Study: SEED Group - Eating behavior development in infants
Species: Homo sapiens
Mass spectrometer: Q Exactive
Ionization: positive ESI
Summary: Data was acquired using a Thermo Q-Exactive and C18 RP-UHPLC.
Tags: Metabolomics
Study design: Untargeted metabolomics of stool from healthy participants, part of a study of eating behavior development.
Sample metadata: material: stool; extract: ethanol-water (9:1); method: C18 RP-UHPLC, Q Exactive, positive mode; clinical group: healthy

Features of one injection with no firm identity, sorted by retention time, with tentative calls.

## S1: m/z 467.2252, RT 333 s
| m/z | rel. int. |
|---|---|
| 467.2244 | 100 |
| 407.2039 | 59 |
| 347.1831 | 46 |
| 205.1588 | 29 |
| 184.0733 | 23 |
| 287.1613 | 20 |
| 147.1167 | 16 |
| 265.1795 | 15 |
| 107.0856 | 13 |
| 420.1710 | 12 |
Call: Neutral losses: C2H4O2 to 407.2039, C6H12O6 to 287.1613. Small ions: 147.1167 C11H15+, 107.0856 C8H11+. Formula candidates: C22H36NaO9+, score 0.26. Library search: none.

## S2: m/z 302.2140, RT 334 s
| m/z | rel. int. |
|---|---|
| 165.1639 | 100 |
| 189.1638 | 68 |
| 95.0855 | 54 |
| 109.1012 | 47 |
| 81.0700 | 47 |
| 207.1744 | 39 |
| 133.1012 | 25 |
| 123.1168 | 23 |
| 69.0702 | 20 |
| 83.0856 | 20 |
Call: Fragment formulas: 189.1638 C14H21+, 165.1639 C12H21+, 95.0855 C7H11+. Tentative composition C16H32NO2S+.

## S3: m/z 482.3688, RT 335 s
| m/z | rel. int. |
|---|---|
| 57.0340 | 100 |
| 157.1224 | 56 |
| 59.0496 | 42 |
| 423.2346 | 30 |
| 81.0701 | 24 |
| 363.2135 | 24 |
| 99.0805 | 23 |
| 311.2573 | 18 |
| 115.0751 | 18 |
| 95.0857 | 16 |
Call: Peaks explained: 157.1224 C9H17O2+, 57.0340 C3H5O+. C24H52NO8+; most likely C24H48O8 as [M+NH4]+. No structure assigned.
Structure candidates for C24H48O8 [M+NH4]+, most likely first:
- C=CCOCC(C)OCC(C)OCC(C)OCC(C)OCC(C)OCC(C)OCC(C)O (in silico) (0.10)
- 1,5,9,13,17,21,25,29-octaoxacyclodotriacontane, C1COCCCOCCCOCCCOCCCOCCCOCCCOCCCOC1 (0.08)
- other (0.82)

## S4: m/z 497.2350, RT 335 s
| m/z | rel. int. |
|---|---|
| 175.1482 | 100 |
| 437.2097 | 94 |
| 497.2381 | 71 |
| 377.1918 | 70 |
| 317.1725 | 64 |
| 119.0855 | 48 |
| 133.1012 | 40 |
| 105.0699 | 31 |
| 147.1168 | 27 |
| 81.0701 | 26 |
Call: Neutral losses: C6H12O6 to 317.1725. Small ions: 147.1168 C11H15+, 119.0855 C9H11+, 105.0699 C8H9+, 81.0701 C6H9+. No confident formula. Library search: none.

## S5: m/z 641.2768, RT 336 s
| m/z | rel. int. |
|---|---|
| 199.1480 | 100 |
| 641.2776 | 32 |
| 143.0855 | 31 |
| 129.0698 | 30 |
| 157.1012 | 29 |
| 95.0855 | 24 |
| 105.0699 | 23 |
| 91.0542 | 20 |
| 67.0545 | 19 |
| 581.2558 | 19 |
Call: Neutral losses: C2H4O2 to 581.2558. Small ions: 157.1012 C12H13+, 143.0855 C11H11+, 129.0698 C10H9+, 105.0699 C8H9+, 95.0855 C7H11+. Formula candidates: C26H45N2O16+, score 0.37; C29H46NaO14+, score 0.11. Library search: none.

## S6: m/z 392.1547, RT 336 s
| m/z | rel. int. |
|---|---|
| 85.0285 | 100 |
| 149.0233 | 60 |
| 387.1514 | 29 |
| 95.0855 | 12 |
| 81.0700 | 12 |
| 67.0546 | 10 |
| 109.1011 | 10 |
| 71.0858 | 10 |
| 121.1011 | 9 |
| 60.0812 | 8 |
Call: Tentative composition C16H26NO10+. The call may need more than this one scan.

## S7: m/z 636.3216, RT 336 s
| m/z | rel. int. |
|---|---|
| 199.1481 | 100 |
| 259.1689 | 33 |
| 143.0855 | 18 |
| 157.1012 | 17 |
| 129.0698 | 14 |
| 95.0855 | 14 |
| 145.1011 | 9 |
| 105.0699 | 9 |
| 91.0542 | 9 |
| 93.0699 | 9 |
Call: Formula candidates: C29H50NO14+, score 0.76. Top candidate: [M+NH4]+ of C29H46O14. Assuming C29H50NO14+: fragments: 259.1689 C17H23O2+, 199.1481 C15H19+. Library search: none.

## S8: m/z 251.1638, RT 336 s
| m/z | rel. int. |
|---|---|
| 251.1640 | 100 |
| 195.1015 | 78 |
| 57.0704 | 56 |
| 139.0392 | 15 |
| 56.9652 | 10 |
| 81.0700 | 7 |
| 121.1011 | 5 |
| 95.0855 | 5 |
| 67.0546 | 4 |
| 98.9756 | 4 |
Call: Neutral losses: C4H8 to 195.1015. Assigned ions: 195.1015 C11H15O3+, 139.0392 C7H7O3+, 57.0704 C4H9+. Tentatively 3,5-Di-Tert-Butyl-4-Hydroxybenzoic Acid, CC(C)(C)c1cc(C(=O)O)cc(C(C)(C)C)c1O (C15H22O3, [M+H]+). Class: Benzene and substituted derivatives.
Structure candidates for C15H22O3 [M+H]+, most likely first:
- 3,5-Di-Tert-Butyl-4-Hydroxybenzoic Acid, CC(C)(C)c1cc(C(=O)O)cc(C(C)(C)C)c1O (0.67)
- other (0.33)

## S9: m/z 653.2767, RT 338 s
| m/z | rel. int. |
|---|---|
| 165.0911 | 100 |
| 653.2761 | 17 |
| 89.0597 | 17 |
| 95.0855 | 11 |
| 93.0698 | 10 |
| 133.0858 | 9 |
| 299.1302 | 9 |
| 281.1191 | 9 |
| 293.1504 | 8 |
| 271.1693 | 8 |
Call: Small ions: 95.0855 C7H11+, 93.0698 C7H9+, 89.0597 C4H9O2+. Formula candidates: C27H45N2O16+, score 0.34. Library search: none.

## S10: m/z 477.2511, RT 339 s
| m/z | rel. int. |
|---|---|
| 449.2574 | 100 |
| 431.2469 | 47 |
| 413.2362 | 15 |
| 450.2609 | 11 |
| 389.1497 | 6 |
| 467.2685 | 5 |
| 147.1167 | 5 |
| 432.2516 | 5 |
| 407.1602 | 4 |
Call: Neutral losses: CO to 449.2574, CH2O2 to 431.2469, CH2O2 + H2O to 413.2362. Formula candidates: C25H38N2O5P+, score 0.53. Top candidate: [M+H]+ of C25H37N2O5P. Assuming C25H38N2O5P+: main product ions: 449.2574 C24H38N2O4P+, 431.2469 C24H36N2O3P+, 389.1497 C21H26O5P+, 147.1167 C11H15+. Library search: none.

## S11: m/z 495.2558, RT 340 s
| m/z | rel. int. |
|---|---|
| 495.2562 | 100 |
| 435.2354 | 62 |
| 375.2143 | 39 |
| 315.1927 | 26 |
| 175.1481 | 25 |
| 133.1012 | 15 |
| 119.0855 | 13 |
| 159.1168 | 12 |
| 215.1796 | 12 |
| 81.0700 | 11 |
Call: Neutral losses: C2H4O2 to 435.2354, C6H12O6 to 315.1927. Fragments: 435.2354 C22H36NaO7+, 375.2143 C20H32NaO5+, 315.1927 C18H28NaO3+. C24H40NaO9+; most likely C24H40O9 as [M+Na]+. No structure assigned.

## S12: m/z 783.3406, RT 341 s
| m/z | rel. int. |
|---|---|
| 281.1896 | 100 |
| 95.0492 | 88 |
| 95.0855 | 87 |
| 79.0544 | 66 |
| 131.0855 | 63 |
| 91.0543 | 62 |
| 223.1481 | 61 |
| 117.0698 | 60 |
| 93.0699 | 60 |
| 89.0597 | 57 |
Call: Small ions: 131.0855 C10H11+, 95.0855 C7H11+, 95.0492 C6H7O+, 91.0543 C7H7+, 79.0544 C6H7+. No confident formula. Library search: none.

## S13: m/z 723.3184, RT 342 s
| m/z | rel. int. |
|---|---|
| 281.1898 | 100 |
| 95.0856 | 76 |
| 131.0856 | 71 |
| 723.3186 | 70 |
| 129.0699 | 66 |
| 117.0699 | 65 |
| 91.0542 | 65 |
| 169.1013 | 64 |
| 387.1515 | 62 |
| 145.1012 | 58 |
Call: C34H52NaO15+; most likely C34H52O15 as [M+Na]+. No structure assigned. Another ion of the same compound would help confirm this.

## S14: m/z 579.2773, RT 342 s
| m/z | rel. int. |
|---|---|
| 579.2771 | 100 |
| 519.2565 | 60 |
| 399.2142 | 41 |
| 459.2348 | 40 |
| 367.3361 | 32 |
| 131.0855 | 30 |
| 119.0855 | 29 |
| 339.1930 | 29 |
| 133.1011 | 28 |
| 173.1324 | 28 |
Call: Neutral losses: C2H4O2 to 519.2565, C6H12O6 to 399.2142. Fragments: 519.2565 C26H40NaO9+, 459.2348 C24H36NaO7+, 399.2142 C22H32NaO5+. Tentative composition C28H44NaO11+.

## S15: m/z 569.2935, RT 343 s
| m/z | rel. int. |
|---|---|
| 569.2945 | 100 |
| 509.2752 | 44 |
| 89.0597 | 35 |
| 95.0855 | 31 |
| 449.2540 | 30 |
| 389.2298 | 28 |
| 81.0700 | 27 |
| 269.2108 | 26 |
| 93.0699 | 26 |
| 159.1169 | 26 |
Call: Neutral losses: C6H12O6 to 389.2298. Small ions: 159.1169 C12H15+, 95.0855 C7H11+, 93.0699 C7H9+, 89.0597 C4H9O2+, 81.0700 C6H9+. No confident formula. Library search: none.
